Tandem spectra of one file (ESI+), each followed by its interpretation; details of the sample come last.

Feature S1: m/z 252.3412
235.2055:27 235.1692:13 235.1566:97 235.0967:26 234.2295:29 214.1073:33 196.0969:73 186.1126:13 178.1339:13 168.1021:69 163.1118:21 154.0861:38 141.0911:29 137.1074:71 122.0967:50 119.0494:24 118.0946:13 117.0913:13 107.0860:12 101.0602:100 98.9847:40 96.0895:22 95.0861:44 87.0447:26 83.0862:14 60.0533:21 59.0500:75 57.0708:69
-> Unassigned. Collision energy 25.

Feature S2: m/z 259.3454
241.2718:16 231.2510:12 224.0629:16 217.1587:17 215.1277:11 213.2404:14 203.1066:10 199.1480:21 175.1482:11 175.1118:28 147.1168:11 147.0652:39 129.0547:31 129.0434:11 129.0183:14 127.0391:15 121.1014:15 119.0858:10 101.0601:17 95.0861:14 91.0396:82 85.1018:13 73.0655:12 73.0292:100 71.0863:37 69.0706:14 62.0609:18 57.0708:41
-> Unassigned. Collision energy 25.

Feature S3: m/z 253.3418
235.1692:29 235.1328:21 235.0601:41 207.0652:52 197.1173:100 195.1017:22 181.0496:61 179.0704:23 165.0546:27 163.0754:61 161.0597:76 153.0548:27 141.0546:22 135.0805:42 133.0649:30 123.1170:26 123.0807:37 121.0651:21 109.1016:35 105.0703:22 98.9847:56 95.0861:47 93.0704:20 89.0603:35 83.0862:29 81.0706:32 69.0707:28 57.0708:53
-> Unassigned. Collision energy 25.

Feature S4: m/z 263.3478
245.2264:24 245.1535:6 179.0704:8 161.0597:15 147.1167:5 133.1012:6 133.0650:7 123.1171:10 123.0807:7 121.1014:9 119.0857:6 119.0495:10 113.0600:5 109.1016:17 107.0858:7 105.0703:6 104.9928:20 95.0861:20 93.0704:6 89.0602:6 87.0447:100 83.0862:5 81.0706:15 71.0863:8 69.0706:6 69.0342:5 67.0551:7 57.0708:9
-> Unassigned. Collision energy 25.

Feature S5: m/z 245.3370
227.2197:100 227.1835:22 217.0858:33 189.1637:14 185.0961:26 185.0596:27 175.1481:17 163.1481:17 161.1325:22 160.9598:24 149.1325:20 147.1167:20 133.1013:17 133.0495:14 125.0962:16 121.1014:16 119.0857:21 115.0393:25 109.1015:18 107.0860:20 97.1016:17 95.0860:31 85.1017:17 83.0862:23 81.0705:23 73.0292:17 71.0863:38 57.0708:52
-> No annotation. Collision energy 25.

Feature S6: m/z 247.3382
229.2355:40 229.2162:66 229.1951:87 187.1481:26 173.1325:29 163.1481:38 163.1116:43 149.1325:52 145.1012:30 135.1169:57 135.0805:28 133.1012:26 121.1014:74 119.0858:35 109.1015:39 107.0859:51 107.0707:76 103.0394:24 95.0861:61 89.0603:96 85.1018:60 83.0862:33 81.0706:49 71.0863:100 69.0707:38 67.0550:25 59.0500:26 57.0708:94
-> Unassigned. Collision energy 25.

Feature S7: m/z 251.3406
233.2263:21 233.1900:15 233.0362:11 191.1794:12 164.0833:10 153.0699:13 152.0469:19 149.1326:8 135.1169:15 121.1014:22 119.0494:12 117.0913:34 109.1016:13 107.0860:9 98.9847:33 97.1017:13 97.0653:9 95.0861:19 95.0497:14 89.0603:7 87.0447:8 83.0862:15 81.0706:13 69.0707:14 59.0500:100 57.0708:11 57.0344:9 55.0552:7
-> Unknown. Collision energy 25.

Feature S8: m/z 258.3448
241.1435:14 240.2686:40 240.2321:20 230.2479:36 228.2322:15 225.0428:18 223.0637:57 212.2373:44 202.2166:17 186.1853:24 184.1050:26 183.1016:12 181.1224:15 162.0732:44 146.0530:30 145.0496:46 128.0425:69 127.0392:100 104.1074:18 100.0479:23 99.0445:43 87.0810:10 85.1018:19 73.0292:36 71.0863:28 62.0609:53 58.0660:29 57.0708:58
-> Not annotated. Collision energy 25.

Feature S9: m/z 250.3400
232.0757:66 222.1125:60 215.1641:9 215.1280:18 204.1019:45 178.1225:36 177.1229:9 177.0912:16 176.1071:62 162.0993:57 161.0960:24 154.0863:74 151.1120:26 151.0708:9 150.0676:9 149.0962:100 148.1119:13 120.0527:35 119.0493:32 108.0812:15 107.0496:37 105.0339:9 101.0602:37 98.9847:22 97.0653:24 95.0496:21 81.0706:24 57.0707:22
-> No annotation. Collision energy 25.

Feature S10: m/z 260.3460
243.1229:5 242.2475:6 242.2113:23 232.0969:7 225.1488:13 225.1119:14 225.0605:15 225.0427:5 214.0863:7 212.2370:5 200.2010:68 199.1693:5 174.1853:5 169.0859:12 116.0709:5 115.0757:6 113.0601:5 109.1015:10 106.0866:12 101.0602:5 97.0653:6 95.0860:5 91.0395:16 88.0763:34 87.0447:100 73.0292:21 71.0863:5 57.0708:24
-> Unknown. Collision energy 25.

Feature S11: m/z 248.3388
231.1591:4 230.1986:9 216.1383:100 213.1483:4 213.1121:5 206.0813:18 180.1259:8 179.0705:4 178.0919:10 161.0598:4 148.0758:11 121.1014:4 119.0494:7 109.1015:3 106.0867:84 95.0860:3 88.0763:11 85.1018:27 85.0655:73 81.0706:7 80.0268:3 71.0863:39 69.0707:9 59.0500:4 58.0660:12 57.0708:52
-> No confident match or formula. Collision energy 25.

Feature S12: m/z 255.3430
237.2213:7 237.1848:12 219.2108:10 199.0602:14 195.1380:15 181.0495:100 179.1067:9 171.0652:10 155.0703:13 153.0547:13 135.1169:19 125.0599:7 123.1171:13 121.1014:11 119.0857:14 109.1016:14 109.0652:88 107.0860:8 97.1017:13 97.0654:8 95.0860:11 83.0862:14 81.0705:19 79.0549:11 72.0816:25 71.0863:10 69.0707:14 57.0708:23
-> Unassigned. Collision energy 25.

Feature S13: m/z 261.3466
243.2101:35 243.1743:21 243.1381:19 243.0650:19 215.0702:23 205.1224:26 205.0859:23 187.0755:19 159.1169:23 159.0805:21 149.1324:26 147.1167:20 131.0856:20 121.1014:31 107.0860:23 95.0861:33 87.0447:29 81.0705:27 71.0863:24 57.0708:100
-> No confident match or formula. Collision energy 25.

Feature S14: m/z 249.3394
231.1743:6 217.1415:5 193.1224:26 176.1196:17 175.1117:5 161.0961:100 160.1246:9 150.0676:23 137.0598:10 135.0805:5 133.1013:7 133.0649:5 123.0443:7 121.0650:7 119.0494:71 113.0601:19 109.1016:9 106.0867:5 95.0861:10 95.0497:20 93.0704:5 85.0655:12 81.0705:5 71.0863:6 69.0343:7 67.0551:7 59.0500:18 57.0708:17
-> No annotation. Collision energy 25.

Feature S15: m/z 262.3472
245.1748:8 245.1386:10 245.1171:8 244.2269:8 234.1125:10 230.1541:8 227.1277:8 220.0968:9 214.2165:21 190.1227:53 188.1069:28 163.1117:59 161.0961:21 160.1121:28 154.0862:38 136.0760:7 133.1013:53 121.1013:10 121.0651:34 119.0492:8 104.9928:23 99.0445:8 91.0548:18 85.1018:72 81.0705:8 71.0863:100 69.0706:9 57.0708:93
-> No confident match or formula. Collision energy 25.

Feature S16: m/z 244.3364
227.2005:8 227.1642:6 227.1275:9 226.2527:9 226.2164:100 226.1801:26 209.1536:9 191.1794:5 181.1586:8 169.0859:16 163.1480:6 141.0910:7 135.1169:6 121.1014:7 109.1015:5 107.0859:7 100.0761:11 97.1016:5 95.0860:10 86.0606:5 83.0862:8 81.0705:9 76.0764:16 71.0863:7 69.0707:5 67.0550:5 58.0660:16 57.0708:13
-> Not annotated. Collision energy 25.

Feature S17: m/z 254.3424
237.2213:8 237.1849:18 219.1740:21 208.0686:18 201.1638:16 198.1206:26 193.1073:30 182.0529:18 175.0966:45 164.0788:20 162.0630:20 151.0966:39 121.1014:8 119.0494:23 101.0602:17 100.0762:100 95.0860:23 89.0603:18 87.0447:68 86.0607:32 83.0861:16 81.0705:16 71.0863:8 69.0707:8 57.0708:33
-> Not annotated. Collision energy 25.

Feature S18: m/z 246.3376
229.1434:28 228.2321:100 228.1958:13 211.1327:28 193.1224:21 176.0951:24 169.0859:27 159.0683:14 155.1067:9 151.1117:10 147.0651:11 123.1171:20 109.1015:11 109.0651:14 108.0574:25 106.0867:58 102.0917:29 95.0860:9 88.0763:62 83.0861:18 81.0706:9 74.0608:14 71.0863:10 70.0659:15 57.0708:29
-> Unassigned. Collision energy 25.

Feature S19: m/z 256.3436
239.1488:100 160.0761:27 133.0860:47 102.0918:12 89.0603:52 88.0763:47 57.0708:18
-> Unassigned. Collision energy 25.

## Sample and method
Species: Mus musculus
Acquired on: Thermo Q Exactive Plus Orbitrap
Sample metadata: material: liver; dose: 100 mg/kg body weight weekly; time: 12 weeks; treatment: 500 nm polystyrene microplastic; condition: 500 nm; chromatography: None (Direct infusion)
Dataset: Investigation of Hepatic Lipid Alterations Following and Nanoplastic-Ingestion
